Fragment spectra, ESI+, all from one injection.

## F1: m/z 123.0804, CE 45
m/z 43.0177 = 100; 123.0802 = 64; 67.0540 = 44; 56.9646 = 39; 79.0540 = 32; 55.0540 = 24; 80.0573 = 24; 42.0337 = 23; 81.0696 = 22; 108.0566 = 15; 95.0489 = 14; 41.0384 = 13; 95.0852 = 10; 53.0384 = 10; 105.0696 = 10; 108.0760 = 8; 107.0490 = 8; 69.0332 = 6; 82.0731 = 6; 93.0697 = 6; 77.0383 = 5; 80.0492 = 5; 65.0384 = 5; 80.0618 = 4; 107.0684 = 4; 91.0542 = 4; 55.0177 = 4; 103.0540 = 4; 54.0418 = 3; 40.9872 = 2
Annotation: C8H11O+; most likely C8H10O as [M+H]+. No structure assigned. Estimated probability 0.75. Retention 773 s.
Peak assignments: 41.0384 C3H5+ loss of C5H6O; 43.0177 C2H3O+ loss of C6H8; 53.0384 C4H5+ loss of C4H6O; 55.0540 C4H7+ loss of C4H4O; 65.0384 C5H5+ loss of C3H6O; 67.0540 C5H7+ loss of C3H4O; 69.0332 C4H5O+ loss of C4H6; 77.0383 C6H5+ loss of C2H6O; 79.0540 C6H7+ loss of C2H4O; 81.0696 C6H9+ loss of C2H2O; 93.0697 C7H9+ loss of CH2O; 95.0489 C6H7O+ loss of C2H4; 95.0852 C7H11+ loss of CO; 105.0696 C8H9+ loss of H2O; 107.0490 C7H7O+ loss of CH4; 108.0566 C7H8O+•; 123.0802 C8H11O+ (precursor)

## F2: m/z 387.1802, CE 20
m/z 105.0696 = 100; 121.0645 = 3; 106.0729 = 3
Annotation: Tentatively Cc1ccc(C2OC3COC(c4ccc(C)cc4)OC3C(C(O)CO)O2)cc1 (C22H26O6, [M+H]+). Estimated probability 0.51. Retention 781 s.
Peak assignments: 105.0696 C8H9+
Structure candidates for C22H26O6 [M+H]+, most likely first: 0.51 Cc1ccc(C2OC3COC(c4ccc(C)cc4)OC3C(C(O)CO)O2)cc1; 0.05 Cc1ccc(C2OCC(C3OC(c4ccc(C)cc4)OC3C(O)CO)O2)cc1; 0.04 Cc1ccc(C2OCC(C(O)C(O)C3COC(c4ccc(C)cc4)O3)O2)cc1; 0.40 other

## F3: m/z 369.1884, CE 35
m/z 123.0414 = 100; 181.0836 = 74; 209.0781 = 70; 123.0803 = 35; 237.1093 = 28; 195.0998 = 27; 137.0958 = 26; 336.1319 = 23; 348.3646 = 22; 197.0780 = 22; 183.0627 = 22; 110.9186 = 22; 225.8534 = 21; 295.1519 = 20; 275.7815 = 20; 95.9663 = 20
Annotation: C17H30NaO7+; most likely C17H30O7 as [M+Na]+. No structure assigned. This scan alone may not settle the call. Estimated probability 0.83. Retention 705 s.
Peak assignments: 123.0414 C5H8NaO2+; 123.0803 C8H11O+; 137.0958 C9H13O+; 181.0836 C8H14NaO3+; 183.0627 C7H12NaO4+; 197.0780 C8H14NaO4+; 209.0781 C9H14NaO4+; 237.1093 C11H18NaO4+; 295.1519 C14H24NaO5+ loss of C3H6O2

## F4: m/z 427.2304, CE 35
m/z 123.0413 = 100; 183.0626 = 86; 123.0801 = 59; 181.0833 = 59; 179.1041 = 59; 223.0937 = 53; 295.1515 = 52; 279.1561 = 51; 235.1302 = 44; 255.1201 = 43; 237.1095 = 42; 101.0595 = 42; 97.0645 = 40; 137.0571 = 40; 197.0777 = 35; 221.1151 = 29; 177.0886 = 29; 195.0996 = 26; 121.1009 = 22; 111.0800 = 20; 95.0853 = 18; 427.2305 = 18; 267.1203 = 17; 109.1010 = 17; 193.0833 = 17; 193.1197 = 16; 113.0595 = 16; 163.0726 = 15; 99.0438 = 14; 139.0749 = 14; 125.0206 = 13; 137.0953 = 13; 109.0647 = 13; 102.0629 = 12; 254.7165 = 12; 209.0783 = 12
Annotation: C20H36NaO8+; most likely C20H36O8 as [M+Na]+. No structure assigned. Estimated probability 0.81. Retention 767 s.
Peak assignments: 95.0853 C7H11+; 97.0645 C6H9O+; 99.0438 C5H7O2+; 101.0595 C5H9O2+; 109.0647 C7H9O+; 109.1010 C8H13+; 111.0800 C7H11O+; 113.0595 C6H9O2+; 121.1009 C9H13+; 123.0413 C5H8NaO2+; 123.0801 C8H11O+; 125.0206 C4H6NaO3+; 137.0571 C6H10NaO2+; 137.0953 C9H13O+; 139.0749 C8H11O2+; 163.0726 C8H12NaO2+; 177.0886 C9H14NaO2+; 179.1041 C9H16NaO2+; 181.0833 C8H14NaO3+; 183.0626 C7H12NaO4+; 193.0833 C9H14NaO3+; 193.1197 C10H18NaO2+; 195.0996 C9H16NaO3+; 197.0777 C8H14NaO4+; 209.0783 C9H14NaO4+; 221.1151 C11H18NaO3+; 223.0937 C10H16NaO4+; 235.1302 C12H20NaO3+; 237.1095 C11H18NaO4+; 255.1201 C11H20NaO5+; 267.1203 C12H20NaO5+; 279.1561 C14H24NaO4+; 295.1515 C14H24NaO5+; 427.2305 C20H36NaO8+ (precursor)

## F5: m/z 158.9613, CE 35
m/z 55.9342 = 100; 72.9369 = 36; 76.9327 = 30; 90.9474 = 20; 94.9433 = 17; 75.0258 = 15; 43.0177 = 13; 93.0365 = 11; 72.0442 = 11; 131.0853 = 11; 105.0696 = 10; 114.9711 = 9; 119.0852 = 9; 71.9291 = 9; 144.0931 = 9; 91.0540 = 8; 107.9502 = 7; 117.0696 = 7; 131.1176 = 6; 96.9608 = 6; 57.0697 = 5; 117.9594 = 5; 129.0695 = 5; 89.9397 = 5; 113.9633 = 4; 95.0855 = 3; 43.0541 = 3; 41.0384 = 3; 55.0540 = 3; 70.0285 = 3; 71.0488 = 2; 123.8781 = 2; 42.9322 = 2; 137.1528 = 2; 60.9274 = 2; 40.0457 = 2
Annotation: Likely iron adduct ion: FeC3H5NO3+. Estimated probability 0.97. Retention 709 s.

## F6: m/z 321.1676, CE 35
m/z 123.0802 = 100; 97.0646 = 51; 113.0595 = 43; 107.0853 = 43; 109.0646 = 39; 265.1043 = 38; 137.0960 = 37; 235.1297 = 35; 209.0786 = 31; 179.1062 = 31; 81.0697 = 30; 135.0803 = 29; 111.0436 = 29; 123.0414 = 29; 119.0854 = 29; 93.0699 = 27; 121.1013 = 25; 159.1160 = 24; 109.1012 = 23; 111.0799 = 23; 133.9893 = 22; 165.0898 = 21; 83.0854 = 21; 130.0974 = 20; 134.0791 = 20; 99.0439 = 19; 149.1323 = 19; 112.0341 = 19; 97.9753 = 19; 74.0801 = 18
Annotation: Tentative composition C16H26NaO5+. The call may need more than this one scan. Estimated probability 0.62. Retention 720 s.
Peak assignments: 81.0697 C6H9+; 83.0854 C6H11+; 93.0699 C7H9+; 97.0646 C6H9O+; 99.0439 C5H7O2+; 107.0853 C8H11+; 109.0646 C7H9O+; 109.1012 C8H13+; 111.0436 C6H7O2+; 111.0799 C7H11O+; 113.0595 C6H9O2+; 119.0854 C9H11+; 121.1013 C9H13+; 123.0414 C5H8NaO2+; 123.0802 C8H11O+; 135.0803 C9H11O+; 137.0960 C9H13O+; 149.1323 C11H17+; 159.1160 C12H15+; 165.0898 C10H13O2+; 179.1062 C11H15O2+; 209.0786 C9H14NaO4+; 235.1297 C12H20NaO3+ loss of C4H6O2; 265.1043 C12H18NaO5+ loss of C4H8

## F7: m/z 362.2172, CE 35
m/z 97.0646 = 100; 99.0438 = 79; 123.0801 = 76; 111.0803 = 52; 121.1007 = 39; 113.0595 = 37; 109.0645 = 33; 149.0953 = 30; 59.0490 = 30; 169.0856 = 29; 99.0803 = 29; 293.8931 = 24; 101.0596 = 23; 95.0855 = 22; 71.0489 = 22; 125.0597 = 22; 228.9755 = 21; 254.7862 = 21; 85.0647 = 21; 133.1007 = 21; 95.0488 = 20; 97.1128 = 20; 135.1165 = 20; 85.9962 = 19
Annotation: Tentative composition C17H32NO7+. The call may need more than this one scan. Estimated probability 0.66. Retention 735 s.
Peak assignments: 59.0490 C3H7O+; 71.0489 C4H7O+; 85.0647 C5H9O+; 95.0488 C6H7O+; 95.0855 C7H11+; 97.0646 C6H9O+; 99.0438 C5H7O2+; 99.0803 C6H11O+; 101.0596 C5H9O2+; 109.0645 C7H9O+; 111.0803 C7H11O+; 113.0595 C6H9O2+; 121.1007 C9H13+; 123.0801 C8H11O+; 125.0597 C7H9O2+; 133.1007 C10H13+; 135.1165 C10H15+; 149.0953 C10H13O+; 169.0856 C9H13O3+

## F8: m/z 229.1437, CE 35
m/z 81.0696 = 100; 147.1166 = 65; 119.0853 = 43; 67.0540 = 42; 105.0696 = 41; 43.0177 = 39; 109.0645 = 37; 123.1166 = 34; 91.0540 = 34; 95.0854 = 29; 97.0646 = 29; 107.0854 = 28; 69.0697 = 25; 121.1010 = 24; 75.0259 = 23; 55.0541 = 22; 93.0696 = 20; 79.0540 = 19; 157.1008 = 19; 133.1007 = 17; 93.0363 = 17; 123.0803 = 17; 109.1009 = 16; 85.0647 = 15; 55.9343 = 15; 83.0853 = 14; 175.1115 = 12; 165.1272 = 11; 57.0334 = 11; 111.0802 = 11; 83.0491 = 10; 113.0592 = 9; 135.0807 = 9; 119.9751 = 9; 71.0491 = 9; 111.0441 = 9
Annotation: Probably FA 12:2;O2, C12H20O4, as [M+H]+. Estimated probability 0.79. Retention 722 s.
Peak assignments: 43.0177 C2H3O+; 55.0541 C4H7+; 57.0334 C3H5O+; 67.0540 C5H7+; 69.0697 C5H9+; 71.0491 C4H7O+; 79.0540 C6H7+; 81.0696 C6H9+; 83.0491 C5H7O+; 83.0853 C6H11+; 85.0647 C5H9O+; 91.0540 C7H7+; 93.0696 C7H9+; 95.0854 C7H11+; 97.0646 C6H9O+; 105.0696 C8H9+; 107.0854 C8H11+; 109.0645 C7H9O+; 109.1009 C8H13+; 111.0441 C6H7O2+; 111.0802 C7H11O+; 113.0592 C6H9O2+; 119.0853 C9H11+; 121.1010 C9H13+; 123.0803 C8H11O+; 123.1166 C9H15+; 133.1007 C10H13+ loss of C2H8O4; 135.0807 C9H11O+ loss of C3H10O3; 147.1166 C11H15+ loss of CH6O4; 157.1008 C12H13+ loss of H8O4; 165.1272 C11H17O+ loss of CH2O2 + H2O; 175.1115 C12H15O+ loss of 3 H2O

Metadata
Organism or sample type: Homo sapiens
Instrument: Thermo Orbitrap Fusion Lumos Tribrid
Sample metadata: health: leukemia, short-term responder to CD19 CAR T therapy; method: reversed-phase positive mode; material: CAR-T cells; treatment: untreated control; outcome: Short term responders
Study: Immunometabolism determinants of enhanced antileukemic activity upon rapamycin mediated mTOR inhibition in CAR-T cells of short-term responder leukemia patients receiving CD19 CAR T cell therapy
